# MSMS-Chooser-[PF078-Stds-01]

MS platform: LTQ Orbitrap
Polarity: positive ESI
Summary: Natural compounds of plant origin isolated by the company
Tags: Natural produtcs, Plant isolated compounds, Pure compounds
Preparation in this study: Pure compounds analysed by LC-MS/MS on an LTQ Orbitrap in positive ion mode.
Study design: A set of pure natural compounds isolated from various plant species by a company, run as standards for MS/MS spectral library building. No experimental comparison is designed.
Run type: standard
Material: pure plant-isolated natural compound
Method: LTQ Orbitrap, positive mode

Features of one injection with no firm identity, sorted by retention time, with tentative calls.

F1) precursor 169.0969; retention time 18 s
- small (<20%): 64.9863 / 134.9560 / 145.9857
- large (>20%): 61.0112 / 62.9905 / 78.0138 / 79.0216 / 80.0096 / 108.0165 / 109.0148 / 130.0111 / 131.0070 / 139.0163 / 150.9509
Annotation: Ion formula probably C8H13N2O2+. Some main peaks are unassigned, so the spectrum may be mixed.

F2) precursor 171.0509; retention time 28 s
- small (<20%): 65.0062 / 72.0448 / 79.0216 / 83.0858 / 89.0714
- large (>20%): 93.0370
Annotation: Small ions: 72.0448 C3H6NO+.

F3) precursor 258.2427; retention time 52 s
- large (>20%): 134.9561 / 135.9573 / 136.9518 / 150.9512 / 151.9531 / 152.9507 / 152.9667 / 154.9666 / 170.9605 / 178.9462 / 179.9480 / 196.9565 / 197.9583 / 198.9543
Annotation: Ion formula probably C15H32NO2+. Some main peaks are unassigned, so the spectrum may be mixed.

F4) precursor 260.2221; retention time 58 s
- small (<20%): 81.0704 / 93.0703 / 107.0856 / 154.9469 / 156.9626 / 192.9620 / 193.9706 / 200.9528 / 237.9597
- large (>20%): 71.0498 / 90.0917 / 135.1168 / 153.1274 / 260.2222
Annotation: C14H30NO3+; most likely C14H29NO3 as [M+H]+. No structure assigned.
Peak formulas, by exact mass: 71.0498: C4H7O+ (C10H23NO2 lost); 81.0704: C6H9+ (C8H21NO3 lost); 90.0917: C4H12NO+ (C10H18O2 lost); 93.0703: C7H9+ (C7H21NO3 lost); 107.0856: C8H11+ (C6H19NO3 lost); 135.1168: C10H15+ (C4H15NO3 lost); 260.2222: C14H30NO3+ precursor

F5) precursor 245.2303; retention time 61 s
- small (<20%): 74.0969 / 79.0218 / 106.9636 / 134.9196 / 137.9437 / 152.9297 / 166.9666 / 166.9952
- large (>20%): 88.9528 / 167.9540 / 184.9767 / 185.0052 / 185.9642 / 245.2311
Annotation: Composition C14H30NO2+; not identified further. The selected precursor is its M+1 isotope peak.

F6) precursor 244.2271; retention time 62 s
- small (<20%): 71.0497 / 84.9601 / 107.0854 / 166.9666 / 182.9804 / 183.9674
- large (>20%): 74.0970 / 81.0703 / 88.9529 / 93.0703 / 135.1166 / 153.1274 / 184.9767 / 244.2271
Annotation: Composition C14H30NO2+; not identified further.

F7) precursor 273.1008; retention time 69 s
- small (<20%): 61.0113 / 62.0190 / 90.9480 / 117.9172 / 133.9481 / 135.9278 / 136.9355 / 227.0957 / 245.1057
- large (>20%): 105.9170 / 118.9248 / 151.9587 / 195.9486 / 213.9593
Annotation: Losses from the precursor: CO to 245.1057, CH2O2 to 227.0957.

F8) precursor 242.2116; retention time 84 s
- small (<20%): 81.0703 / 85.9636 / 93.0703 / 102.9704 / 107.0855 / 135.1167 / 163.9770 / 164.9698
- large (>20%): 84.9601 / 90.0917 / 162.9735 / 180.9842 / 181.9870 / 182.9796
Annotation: Small ions: 90.0917 C4H12NO+, 81.0703 C6H9+.

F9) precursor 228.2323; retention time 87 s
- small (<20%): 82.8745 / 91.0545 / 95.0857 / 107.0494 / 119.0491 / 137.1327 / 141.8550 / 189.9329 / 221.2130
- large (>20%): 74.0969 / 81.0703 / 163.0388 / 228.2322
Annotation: Ion formula probably C14H30NO+. This spectrum alone may not be enough to confirm it.

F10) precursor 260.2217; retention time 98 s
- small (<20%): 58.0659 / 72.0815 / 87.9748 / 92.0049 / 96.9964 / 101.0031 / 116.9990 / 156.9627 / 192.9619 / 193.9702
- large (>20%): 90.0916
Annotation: Ion formula probably C14H30NO3+.
Peak formulas, by exact mass: 58.0659: C3H8N+; 72.0815: C4H10N+ (C10H20O3 lost); 90.0916: C4H12NO+ (C10H18O2 lost)

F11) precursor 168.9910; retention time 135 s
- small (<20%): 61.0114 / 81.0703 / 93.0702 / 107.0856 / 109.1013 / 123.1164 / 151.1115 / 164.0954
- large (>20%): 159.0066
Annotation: Unassigned.

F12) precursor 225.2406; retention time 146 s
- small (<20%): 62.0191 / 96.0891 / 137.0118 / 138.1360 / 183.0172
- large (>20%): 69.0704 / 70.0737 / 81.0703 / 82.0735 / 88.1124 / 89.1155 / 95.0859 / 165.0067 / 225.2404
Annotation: Composition C15H30N+; not identified further. The selected precursor is its M+1 isotope peak.

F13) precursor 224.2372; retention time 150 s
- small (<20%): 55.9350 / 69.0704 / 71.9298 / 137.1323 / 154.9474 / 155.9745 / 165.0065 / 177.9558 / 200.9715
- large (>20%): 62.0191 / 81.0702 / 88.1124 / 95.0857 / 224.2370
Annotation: C15H30N+; most likely C15H29N as [M+H]+. No structure assigned.
Peak formulas, by exact mass: 69.0704: C5H9+ (C10H21N lost); 81.0702: C6H9+ (C9H21N lost); 88.1124: C5H14N+ (C10H16 lost); 95.0857: C7H11+ (C8H19N lost); 137.1323: C10H17+ (C5H13N lost); 224.2370: C15H30N+ precursor

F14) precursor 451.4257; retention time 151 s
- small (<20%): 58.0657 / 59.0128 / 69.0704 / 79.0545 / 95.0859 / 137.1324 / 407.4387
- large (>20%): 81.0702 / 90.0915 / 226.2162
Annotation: The ion at 226.2162 would be the monomer if this is a proton-bound dimer. Formula candidates: C28H55N2O2+ (96% of fragment height). The first would be C28H54N2O2 as [M+H]+. Assuming C28H55N2O2+: peaks explained: 226.2162 C14H28NO+, 137.1324 C10H17+, 95.0859 C7H11+, 90.0915 C4H12NO+, 81.0702 C6H9+, 69.0704 C5H9+.

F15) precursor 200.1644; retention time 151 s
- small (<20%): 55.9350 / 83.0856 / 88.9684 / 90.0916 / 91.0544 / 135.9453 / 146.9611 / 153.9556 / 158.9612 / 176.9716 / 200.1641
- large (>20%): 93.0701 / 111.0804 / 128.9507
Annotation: C11H22NO2+; most likely C11H21NO2 as [M+H]+. No structure assigned.
Peak formulas, by exact mass: 83.0856: C6H11+ (C5H11NO2 lost); 90.0916: C4H12NO+ (C7H10O lost); 91.0544: C7H7+ (C4H15NO2 lost); 93.0701: C7H9+ (C4H13NO2 lost); 111.0804: C7H11O+ (C4H11NO lost); 200.1641: C11H22NO2+ precursor

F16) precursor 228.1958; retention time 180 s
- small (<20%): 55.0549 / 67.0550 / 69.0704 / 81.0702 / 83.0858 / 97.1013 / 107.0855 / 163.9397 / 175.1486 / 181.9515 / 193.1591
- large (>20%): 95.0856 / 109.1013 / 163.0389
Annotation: Composition C13H26NO2+; not identified further.
Peak formulas, by exact mass: 55.0549: C4H7+ (C9H19NO2 lost); 67.0550: C5H7+ (C8H19NO2 lost); 69.0704: C5H9+ (C8H17NO2 lost); 81.0702: C6H9+ (C7H17NO2 lost); 83.0858: C6H11+ (C7H15NO2 lost); 95.0856: C7H11+ (C6H15NO2 lost); 97.1013: C7H13+ (C6H13NO2 lost); 107.0855: C8H11+ (C5H15NO2 lost); 109.1013: C8H13+ (C5H13NO2 lost); 175.1486: C13H19+ (2 H2O + NH3 lost); 193.1591: C13H21O+ (H2O + NH3 lost)

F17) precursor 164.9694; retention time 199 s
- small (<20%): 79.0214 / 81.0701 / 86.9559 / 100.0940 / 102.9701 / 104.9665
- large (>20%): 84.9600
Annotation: Likely inorganic or metal-containing ion.

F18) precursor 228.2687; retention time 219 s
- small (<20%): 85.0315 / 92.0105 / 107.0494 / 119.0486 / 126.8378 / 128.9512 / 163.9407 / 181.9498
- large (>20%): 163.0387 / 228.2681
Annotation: Ion formula probably C15H34N+. Some main peaks are unassigned, so the spectrum may be mixed.

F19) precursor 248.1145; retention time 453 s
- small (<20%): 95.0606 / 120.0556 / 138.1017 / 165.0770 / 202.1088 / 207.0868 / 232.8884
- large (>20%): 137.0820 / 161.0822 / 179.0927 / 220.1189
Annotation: Ion formula probably C11H14N5O2+.
Peak formulas, by exact mass: 95.0606: C5H7N2+ (C6H7N3O2 lost); 120.0556: C6H6N3+ (C5H8N2O2 lost); 137.0820: C6H9N4+ (C5H5NO2 lost); 138.1017: C7H12N3+ (C4H2N2O2 lost); 161.0822: C8H9N4+ (C3H5NO2 lost); 165.0770: C7H9N4O+ (C4H5NO lost); 179.0927: C8H11N4O+ (C3H3NO lost); 202.1088: C10H12N5+ (CH2O2 lost); 207.0868: C9H11N4O2+ (C2H3N lost); 220.1189: C10H14N5O+ (CO lost)

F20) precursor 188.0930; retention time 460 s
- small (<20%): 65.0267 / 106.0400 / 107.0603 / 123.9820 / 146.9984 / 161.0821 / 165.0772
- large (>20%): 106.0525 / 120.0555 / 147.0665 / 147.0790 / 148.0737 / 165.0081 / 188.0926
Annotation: Composition C9H10N5+; not identified further. This scan alone may not settle the call.
Peak formulas, by exact mass: 65.0267: C4H3N+•; 106.0400: C5H4N3+ (C4H6N2 lost); 106.0525: C6H6N2+•; 107.0603: C6H7N2+ (C3H3N3 lost); 120.0555: C6H6N3+ (C3H4N2 lost); 147.0665: C7H7N4+ (C2H3N lost); 147.0790: C8H9N3+•; 148.0737: C7H8N4+•; 161.0821: C8H9N4+ (HCN lost); 188.0926: C9H10N5+ precursor
